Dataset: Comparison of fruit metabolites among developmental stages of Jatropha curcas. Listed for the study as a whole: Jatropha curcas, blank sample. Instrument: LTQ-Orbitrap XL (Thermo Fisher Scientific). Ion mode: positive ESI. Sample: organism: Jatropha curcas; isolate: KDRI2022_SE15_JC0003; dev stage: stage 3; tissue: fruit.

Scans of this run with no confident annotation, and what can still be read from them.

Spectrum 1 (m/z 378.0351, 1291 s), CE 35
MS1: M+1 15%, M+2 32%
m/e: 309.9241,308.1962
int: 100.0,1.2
Likely inorganic or metal-containing ion. This scan alone may not settle the call.

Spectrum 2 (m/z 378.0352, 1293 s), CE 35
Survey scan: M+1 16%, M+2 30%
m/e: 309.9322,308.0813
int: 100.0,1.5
Likely inorganic or metal-containing ion. This scan alone may not settle the call.

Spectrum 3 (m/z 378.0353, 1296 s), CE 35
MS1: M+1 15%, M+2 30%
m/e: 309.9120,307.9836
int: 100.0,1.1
Likely inorganic or metal-containing ion. This scan alone may not settle the call.

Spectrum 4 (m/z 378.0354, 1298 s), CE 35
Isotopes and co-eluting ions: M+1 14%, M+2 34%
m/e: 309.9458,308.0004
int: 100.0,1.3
Likely inorganic or metal-containing ion. This scan alone may not settle the call.

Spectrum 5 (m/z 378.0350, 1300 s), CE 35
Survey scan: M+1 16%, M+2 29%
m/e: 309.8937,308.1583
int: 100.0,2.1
Likely inorganic or metal-containing ion. This scan alone may not settle the call.

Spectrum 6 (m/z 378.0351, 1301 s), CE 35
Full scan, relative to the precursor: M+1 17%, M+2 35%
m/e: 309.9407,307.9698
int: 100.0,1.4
Likely inorganic or metal-containing ion. This scan alone may not settle the call.

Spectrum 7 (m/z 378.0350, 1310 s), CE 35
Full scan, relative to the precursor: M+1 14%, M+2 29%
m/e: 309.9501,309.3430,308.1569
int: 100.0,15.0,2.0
Likely inorganic or metal-containing ion. This scan alone may not settle the call.

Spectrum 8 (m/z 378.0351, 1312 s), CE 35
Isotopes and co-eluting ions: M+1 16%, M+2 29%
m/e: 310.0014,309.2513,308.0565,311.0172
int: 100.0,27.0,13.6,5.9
Likely inorganic or metal-containing ion. This scan alone may not settle the call.

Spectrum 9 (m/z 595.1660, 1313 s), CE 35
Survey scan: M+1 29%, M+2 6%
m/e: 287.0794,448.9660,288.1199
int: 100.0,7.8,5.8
Tentative composition C27H31O15+. This scan alone may not settle the call. Some main peaks are unassigned, so the spectrum may be mixed.

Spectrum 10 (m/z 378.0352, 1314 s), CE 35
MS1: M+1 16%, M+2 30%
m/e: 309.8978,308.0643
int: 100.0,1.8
Likely inorganic or metal-containing ion. This scan alone may not settle the call.

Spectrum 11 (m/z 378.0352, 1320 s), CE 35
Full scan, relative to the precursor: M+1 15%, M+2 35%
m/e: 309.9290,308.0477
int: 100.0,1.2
Likely inorganic or metal-containing ion. This scan alone may not settle the call.

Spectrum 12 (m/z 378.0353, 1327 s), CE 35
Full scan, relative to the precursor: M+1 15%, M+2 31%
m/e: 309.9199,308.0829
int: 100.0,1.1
Likely inorganic or metal-containing ion. This scan alone may not settle the call.

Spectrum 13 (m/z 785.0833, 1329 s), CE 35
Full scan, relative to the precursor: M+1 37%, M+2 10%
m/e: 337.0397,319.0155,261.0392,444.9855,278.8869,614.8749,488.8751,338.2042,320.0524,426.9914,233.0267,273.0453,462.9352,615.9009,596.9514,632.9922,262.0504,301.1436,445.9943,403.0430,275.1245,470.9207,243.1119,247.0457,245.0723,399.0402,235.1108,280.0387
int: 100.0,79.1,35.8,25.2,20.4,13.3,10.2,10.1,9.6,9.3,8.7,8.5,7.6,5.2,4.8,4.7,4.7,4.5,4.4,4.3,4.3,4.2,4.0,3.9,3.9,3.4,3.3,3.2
annotation: C11H13O12+,C7H11O14+,C13H9O6+,-,-,-,-,-,-,-,-,-,-,-,-,-,-,-,-,-,-,-,-,-,-,-,-,-
Tentative composition C34H25O22+. Class: Tannins.

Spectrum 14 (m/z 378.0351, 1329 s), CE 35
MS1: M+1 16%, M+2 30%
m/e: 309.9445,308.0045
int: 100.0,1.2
Likely inorganic or metal-containing ion. This scan alone may not settle the call.

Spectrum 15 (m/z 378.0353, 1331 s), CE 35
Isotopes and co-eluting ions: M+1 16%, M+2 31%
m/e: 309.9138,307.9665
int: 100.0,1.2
Likely inorganic or metal-containing ion. This scan alone may not settle the call.

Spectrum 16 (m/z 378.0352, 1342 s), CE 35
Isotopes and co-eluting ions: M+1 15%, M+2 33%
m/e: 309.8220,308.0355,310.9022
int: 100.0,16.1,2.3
Likely inorganic or metal-containing ion. This scan alone may not settle the call.

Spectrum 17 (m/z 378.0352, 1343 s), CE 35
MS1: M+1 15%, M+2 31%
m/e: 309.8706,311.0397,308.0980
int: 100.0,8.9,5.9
Likely inorganic or metal-containing ion. This scan alone may not settle the call.

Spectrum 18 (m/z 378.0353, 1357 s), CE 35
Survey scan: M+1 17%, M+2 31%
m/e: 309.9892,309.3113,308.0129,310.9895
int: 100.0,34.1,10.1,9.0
Likely inorganic or metal-containing ion. This scan alone may not settle the call.

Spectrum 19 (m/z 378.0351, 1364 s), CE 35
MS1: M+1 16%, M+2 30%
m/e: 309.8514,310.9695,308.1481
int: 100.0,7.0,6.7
Likely inorganic or metal-containing ion. This scan alone may not settle the call.
